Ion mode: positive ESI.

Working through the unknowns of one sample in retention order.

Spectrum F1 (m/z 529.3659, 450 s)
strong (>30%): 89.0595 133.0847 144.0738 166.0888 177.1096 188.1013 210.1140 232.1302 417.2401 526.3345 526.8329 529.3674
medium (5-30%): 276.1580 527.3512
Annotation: Small ions: 89.0595 C4H9O2+. Often a marker: 89.0595 (polyethylene glycol unit); isomers are possible.

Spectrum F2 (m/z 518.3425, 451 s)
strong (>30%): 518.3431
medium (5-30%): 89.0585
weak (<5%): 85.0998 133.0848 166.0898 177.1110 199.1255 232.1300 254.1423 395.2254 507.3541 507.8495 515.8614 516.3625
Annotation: Unassigned.

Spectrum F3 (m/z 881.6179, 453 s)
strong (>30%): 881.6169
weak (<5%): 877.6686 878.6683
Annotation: Tentative composition C44H90NaO15+. This ion alone may not settle the call.

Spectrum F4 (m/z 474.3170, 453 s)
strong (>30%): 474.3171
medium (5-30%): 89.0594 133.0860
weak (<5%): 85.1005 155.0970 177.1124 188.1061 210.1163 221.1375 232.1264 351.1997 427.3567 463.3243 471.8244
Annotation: Small ions: 133.0860 C6H13O3+, 89.0594 C4H9O2+, 85.1005 C6H13+. Often a marker: 133.0860 (polyethylene glycol unit), 89.0594 (polyethylene glycol unit); isomers are possible.

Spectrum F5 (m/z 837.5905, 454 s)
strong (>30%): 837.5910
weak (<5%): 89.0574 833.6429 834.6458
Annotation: Tentative composition C42H86NaO14+. This ion alone may not settle the call.

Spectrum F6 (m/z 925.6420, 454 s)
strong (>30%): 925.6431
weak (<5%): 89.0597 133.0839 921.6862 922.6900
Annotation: Tentative composition C46H94NaO16+. This ion alone may not settle the call.

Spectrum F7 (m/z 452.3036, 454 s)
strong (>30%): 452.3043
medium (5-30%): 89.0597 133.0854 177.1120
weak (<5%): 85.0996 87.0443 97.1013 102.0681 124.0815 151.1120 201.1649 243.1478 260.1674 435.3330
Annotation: Small ions: 151.1120 C10H15O+, 97.1013 C7H13+, 89.0597 C4H9O2+, 87.0443 C4H7O2+. Often a marker: 89.0597 (polyethylene glycol unit); isomers are possible. Tentative formulas, best first: C22H46NO6S+, score 0.24.

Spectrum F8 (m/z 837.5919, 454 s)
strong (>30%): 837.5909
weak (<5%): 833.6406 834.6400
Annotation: Tentative composition C42H86NaO14+. This ion alone may not settle the call.

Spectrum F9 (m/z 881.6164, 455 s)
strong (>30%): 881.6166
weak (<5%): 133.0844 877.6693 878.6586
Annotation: Composition C44H90NaO15+; not identified further. This ion alone may not settle the call.

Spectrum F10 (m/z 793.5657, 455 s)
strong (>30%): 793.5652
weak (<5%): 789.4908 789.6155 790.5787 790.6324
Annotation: Tentative composition C40H82NaO13+. This ion alone may not settle the call.

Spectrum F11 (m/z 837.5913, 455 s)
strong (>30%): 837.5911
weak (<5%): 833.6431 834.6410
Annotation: Tentative composition C42H86NaO14+. This ion alone may not settle the call.

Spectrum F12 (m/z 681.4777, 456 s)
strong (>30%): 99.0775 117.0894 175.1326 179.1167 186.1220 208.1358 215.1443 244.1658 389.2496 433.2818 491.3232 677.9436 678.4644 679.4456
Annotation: No confident match or formula.

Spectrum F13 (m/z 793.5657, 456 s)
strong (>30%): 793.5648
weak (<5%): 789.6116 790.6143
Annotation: Tentative composition C40H82NaO13+. This ion alone may not settle the call.

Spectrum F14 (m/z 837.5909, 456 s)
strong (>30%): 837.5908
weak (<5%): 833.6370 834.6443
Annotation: Tentative composition C42H86NaO14+. This ion alone may not settle the call.

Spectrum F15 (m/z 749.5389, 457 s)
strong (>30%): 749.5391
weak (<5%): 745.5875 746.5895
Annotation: Tentative composition C38H78NaO12+. This ion alone may not settle the call.

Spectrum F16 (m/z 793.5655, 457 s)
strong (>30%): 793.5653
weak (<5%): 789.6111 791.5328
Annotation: Tentative composition C40H82NaO13+. This ion alone may not settle the call.

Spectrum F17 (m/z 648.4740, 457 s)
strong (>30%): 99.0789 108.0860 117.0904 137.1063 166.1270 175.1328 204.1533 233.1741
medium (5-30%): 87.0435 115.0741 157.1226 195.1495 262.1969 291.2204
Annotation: Small ions: 157.1226 C9H17O2+, 137.1063 C8H13N2+, 87.0435 C4H7O2+.

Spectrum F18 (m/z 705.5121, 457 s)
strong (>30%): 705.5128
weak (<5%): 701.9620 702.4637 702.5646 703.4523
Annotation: Tentative composition C36H74NaO11+. This ion alone may not settle the call.

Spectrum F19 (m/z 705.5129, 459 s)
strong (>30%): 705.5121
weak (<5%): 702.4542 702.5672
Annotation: Tentative composition C36H74NaO11+. This ion alone may not settle the call.

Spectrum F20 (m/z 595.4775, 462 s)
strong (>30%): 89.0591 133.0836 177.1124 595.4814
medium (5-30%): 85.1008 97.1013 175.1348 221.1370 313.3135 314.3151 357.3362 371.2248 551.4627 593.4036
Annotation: Small ions: 97.1013 C7H13+, 89.0591 C4H9O2+, 85.1008 C6H13+. Often a marker: 89.0591 (polyethylene glycol unit); isomers are possible.

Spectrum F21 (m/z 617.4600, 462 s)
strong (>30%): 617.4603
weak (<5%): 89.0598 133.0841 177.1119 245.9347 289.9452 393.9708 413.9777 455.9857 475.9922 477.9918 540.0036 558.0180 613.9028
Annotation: Tentative composition C32H66NaO9+. This ion alone may not settle the call.

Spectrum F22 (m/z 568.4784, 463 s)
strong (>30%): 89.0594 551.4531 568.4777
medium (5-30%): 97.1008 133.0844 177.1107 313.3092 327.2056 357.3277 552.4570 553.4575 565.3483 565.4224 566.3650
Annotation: Tentative composition C30H66NO8+. This ion alone may not settle the call.
Peak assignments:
- m/z 97.1008 C7H13+
- m/z 551.4531 C30H63O8+ loss of NH3
- m/z 568.4777 C30H66NO8+ precursor

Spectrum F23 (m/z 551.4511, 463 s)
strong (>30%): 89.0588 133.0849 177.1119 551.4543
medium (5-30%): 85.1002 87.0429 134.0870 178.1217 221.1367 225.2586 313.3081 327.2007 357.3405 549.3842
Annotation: Small ions: 89.0588 C4H9O2+. Often a marker: 89.0588 (polyethylene glycol unit); isomers are possible.

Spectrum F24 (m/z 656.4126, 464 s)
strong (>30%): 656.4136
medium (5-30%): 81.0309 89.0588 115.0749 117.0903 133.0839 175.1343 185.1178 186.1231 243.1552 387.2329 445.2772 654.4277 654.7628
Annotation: Small ions: 89.0588 C4H9O2+. Often a marker: 89.0588 (polyethylene glycol unit); isomers are possible.

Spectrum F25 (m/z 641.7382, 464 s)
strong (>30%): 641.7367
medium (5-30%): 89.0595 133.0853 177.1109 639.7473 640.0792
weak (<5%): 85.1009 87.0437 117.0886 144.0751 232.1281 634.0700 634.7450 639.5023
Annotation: Small ions: 89.0595 C4H9O2+, 87.0437 C4H7O2+, 85.1009 C6H13+. Often a marker: 89.0595 (polyethylene glycol unit); isomers are possible.

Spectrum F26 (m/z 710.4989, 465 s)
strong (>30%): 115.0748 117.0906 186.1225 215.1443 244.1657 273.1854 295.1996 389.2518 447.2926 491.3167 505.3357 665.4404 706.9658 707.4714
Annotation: Losses from the precursor: C2H7N to 665.4404.

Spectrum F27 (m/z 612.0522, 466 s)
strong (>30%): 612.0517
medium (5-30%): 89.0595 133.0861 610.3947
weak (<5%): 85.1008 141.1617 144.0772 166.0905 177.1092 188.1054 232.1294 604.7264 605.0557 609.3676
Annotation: Small ions: 133.0861 C6H13O3+, 89.0595 C4H9O2+, 85.1008 C6H13+. Often a marker: 133.0861 (polyethylene glycol unit), 89.0595 (polyethylene glycol unit); isomers are possible.

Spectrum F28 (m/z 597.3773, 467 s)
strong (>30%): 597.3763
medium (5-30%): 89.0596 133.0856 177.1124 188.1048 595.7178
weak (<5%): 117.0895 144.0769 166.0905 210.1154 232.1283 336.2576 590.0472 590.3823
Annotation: Small ions: 133.0856 C6H13O3+, 89.0596 C4H9O2+. Often a marker: 133.0856 (polyethylene glycol unit), 89.0596 (polyethylene glycol unit); isomers are possible.

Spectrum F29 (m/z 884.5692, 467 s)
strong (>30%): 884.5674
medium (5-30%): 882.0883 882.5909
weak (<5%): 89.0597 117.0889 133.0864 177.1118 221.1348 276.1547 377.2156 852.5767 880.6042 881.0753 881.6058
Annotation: Small ions: 133.0864 C6H13O3+, 89.0597 C4H9O2+.
